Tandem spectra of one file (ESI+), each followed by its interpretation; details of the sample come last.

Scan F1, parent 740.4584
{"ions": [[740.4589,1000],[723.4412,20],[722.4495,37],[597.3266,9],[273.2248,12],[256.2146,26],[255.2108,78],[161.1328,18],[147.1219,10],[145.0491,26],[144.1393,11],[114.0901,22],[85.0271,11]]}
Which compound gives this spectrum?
Precursor loses H2O to 722.4495. By mass alone: 161.1328 C12H17+, 144.1393 C8H18NO+. Observed at 4.6 min.

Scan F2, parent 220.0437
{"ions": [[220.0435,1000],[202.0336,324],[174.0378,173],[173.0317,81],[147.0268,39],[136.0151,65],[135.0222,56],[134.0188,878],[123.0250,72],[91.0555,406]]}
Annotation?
C11H10NO2S+; most likely C11H9NO2S as [M+H]+. No structure assigned. Estimated probability 0.89. Observed at 4.6 min.
Possible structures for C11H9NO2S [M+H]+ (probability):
- 2-benzyl-1,3-thiazole-4-carboxylic acid, O=C(O)c1csc(Cc2ccccc2)n1: 0.30
- 4-(2-methyl-4-thiazolyl)benzoic acid, Cc1nc(-c2ccc(C(=O)O)cc2)cs1: 0.17
- 2-(4-phenyl-1,3-thiazol-2-yl)acetic acid, O=C(O)Cc1nc(-c2ccccc2)cs1: 0.09
- something else: 0.44
Annotated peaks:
- 91.0555 C7H7+ loss of C4H3NO2S
- 134.0188 C8H6S+•
- 147.0268 C9H7S+ loss of C2H3NO2
- 174.0378 C10H8NS+ loss of CH2O2
- 202.0336 C11H8NOS+ loss of H2O
- 220.0435 precursor

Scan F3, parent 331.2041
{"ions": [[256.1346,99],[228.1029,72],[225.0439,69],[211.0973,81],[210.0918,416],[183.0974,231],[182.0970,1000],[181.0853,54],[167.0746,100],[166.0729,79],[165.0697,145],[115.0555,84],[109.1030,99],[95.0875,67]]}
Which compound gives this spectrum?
By mass alone: 115.0555 C9H7+. Observed at 6.6 min.

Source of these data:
Source given for the study: food metagenome
MS platform: maXis
Run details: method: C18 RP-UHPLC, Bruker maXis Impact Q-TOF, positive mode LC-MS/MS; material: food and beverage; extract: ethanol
Title: Global Foodomics dataset 3500
